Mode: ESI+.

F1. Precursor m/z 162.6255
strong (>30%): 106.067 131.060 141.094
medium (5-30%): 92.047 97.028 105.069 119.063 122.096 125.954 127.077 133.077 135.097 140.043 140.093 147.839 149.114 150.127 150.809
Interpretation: No annotation. Retention 341 s.

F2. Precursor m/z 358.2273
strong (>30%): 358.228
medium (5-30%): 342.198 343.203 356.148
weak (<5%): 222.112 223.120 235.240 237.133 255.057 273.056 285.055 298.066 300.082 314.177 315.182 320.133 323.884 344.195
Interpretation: Tentative composition C24H28N3+. Retention 346 s.

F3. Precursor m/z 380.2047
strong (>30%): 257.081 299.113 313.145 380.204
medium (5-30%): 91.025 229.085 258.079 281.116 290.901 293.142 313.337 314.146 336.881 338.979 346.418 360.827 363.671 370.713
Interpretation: No annotation. Retention 566 s.

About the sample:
Organism: Citrus sinensis
MS platform: maXis 4G
Preparation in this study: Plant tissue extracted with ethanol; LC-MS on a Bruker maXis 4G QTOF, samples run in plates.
Hlb disease rating: 1.5
Health: Survivor
Strain: Parson Brown
Genotype: rootstock: Sour Orange
Material: Leaf
Project: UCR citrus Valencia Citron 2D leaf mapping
